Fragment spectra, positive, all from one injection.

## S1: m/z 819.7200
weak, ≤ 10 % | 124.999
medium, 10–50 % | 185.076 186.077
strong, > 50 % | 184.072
Likely the lipid SM 42:0;O2 (C47H97N2O6P, [M+H]+). What was isolated is the M+2 isotope of that ion. (p = 0.72). Observed at 66.9 min.

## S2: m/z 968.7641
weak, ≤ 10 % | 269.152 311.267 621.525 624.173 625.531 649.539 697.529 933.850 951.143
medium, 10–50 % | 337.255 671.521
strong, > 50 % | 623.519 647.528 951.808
Best ion formula, uncertain: C63H102NO6+. Observed at 67.4 min.

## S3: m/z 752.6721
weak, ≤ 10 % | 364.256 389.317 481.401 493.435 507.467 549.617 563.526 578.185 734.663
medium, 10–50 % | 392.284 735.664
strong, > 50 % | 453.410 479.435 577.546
Composition C46H90NO6+; not identified further. This scan alone may not settle the call. Observed at 67.1 min.

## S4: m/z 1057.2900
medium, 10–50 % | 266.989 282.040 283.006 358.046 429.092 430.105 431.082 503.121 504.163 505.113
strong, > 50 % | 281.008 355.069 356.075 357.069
Likely siloxane background ion. This scan alone may not settle the call. (p = 0.93). Observed at 67.5 min.

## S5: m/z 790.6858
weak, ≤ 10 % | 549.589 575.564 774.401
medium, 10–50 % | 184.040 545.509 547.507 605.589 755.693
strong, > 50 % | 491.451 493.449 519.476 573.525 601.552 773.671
Composition C49H92NO6+; not identified further. This scan alone may not settle the call. Observed at 66.7 min.

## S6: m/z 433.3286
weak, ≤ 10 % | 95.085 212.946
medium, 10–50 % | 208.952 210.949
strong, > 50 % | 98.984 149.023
Best ion formula, uncertain: C27H45O4+. Much of the strong signal is not assigned to this ion. Observed at 66.9 min.

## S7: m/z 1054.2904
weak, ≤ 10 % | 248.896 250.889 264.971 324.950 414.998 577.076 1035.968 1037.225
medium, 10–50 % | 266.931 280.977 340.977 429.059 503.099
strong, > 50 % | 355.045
Likely siloxane background ion. This scan alone may not settle the call. (p = 0.93). Observed at 67.5 min.

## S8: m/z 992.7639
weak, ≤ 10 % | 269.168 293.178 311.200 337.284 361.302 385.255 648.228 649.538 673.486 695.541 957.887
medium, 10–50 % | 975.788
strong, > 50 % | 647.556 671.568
Best ion formula, uncertain: C65H102NO6+. This scan alone may not settle the call. Observed at 67.1 min.

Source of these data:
Source: Mus musculus
Mass spectrometer: LTQ Orbitrap Velos
Method: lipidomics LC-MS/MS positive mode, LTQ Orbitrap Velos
Time: 4 days
Material: lung
Study: Mouse lung lipidome response to a wild type infectious clone of H7N9 Influenza virus and mutants
